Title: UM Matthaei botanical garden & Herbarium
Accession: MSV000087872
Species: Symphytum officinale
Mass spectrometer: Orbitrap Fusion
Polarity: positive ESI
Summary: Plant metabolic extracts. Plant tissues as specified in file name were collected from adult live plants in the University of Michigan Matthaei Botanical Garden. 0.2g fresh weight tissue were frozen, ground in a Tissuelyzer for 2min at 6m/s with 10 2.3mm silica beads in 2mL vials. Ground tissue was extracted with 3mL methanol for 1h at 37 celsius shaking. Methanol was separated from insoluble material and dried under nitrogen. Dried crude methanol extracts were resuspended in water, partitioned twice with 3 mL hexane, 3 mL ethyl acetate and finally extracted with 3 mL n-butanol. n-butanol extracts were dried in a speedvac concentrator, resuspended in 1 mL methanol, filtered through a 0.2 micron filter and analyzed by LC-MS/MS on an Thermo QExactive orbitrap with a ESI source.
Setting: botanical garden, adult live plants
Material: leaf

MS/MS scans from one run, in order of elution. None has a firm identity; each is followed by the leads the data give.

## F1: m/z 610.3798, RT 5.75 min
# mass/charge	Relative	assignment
69.0707	18	C5H9+
81.0704	53	C6H9+
83.0861	19	C6H11+
85.0290	19	C4H5O2+
93.0703	23	C7H9+
95.0859	77	C7H11+
97.1016	20	C7H13+
105.0185	19	C3H5O4+
107.0858	28	C8H11+
109.1015	56	C8H13+
121.1014	48	C9H13+
123.1172	49	C9H15+
135.1166	60	C10H15+
137.1324	59	C10H17+
139.1115	24	C9H15O+
147.1168	60	C11H15+
149.1323	61	C11H17+
151.1483	26	C11H19+
161.1322	20	C12H17+
163.1479	54	C12H19+
165.1274	25	C11H17O+
177.1637	25	C13H21+
183.1382	52	C11H19O2+
191.1792	20	C14H23+
217.1952	30	C16H25+
273.2574	100	C20H33+
291.2679	68	C20H35O+
309.2785	30	C20H37O2+
ID: C29H56NO12+; most likely C29H52O12 as [M+NH4]+. No structure assigned.

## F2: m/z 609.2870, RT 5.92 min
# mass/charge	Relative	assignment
287.0371	3	C9H12NaO9+
289.0532	5	C9H14NaO9+
343.2241	57	C20H32NaO3+
345.2397	54	C20H34NaO3+
361.2345	20	C20H34NaO4+
523.2872	10	C26H44NaO9+
565.2980	55	C28H46NaO10+
609.2877	100	C29H46NaO12+ precursor
ID: C29H46NaO12+; most likely C29H46O12 as [M+Na]+. No structure assigned.

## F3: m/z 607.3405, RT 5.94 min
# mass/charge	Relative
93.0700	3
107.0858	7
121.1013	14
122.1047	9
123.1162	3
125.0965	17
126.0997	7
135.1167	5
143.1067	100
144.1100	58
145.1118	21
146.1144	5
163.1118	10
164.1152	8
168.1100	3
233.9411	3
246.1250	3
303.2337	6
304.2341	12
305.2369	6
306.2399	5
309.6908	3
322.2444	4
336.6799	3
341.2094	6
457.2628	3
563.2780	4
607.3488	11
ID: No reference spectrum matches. No confident formula. Fragments with one fitting formula: 125.0965 C8H13O+, 121.1013 C9H13+, 107.0858 C8H11+.

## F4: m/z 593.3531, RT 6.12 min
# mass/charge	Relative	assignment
69.0706	28	C5H9+
81.0705	78	C6H9+
83.0861	32	C6H11+
85.0291	51	C4H5O2+
93.0703	25	C7H9+
95.0860	100	C7H11+
97.1015	22	C7H13+
105.0186	57	C3H5O4+
107.0860	30	C8H11+
109.1014	73	C8H13+
111.1174	25	C8H15+
121.1014	60	C9H13+
123.1171	79	C9H15+
127.0390	73	C6H7O3+
135.1167	61	C10H15+
137.1324	50	C10H17+
145.0496	31	C6H9O4+
147.1167	39	C11H15+
149.1323	59	C11H17+
151.1483	23	C11H19+
163.1479	42	C12H19+
177.1638	26	C13H21+
191.1794	22	C14H23+
217.1943	29	C16H25+
231.0494	26	C9H11O7+
273.2576	89	C20H33+
291.2681	67	C20H35O+
309.2791	29	C20H37O2+
ID: Best ion formula, uncertain: C29H53O12+.

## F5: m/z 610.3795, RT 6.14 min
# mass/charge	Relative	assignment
69.0707	27	C5H9+
81.0704	53	C6H9+
83.0863	24	C6H11+
85.0290	24	C4H5O2+
95.0861	79	C7H11+
105.0185	43	C3H5O4+
109.1016	42	C8H13+
111.1172	25	C8H15+
121.1014	53	C9H13+
123.1168	41	C9H15+
127.0392	58	C6H7O3+
135.1167	34	C10H15+
137.1324	40	C10H17+
145.0499	25	C6H9O4+
149.1326	60	C11H17+
151.1485	34	C11H19+
163.1483	39	C12H19+
177.1637	29	C13H21+
191.1794	36	C14H23+
273.2575	100	C20H33+
291.2674	88	C20H35O+
309.2790	38	C20H37O2+
343.2255	30
344.2295	57
345.2409	28
346.2434	62
362.2388	40
566.3030	76
ID: C29H56NO12+; most likely C29H52O12 as [M+NH4]+. No structure assigned.

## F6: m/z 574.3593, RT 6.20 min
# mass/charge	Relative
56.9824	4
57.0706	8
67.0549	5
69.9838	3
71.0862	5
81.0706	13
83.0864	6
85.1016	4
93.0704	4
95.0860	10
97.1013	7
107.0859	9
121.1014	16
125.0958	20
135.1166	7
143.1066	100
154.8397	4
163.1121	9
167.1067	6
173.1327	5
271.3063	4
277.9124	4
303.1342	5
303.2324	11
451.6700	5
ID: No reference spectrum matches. Candidate ion formulas, none certain: C29H52NO10+ (score 0.70, explains 90%). Assuming C29H52NO10+: fragment formulas: 303.2324 C20H31O2+, 173.1327 C13H17+, 167.1067 C10H15O2+, 163.1121 C11H15O+, 143.1066 C8H15O2+, 135.1166 C10H15+, 125.0958 C8H13O+, 121.1014 C9H13+, 107.0859 C8H11+, 97.1013 C7H13+, 95.0860 C7H11+, 93.0704 C7H9+, 83.0864 C6H11+, 81.0706 C6H9+, 71.0862 C5H11+, 67.0549 C5H7+, 57.0706 C4H9+.

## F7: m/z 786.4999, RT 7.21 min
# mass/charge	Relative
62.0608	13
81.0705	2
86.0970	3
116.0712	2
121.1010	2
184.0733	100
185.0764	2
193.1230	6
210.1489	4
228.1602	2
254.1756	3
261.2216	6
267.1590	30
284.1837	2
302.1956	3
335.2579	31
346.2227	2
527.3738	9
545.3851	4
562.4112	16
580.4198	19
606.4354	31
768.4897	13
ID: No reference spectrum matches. No confident formula. Mass differences fit H2O to 768.4897, C6H12O6 to 606.4354. Fragments with one fitting formula: 62.0608 C2H8NO+.
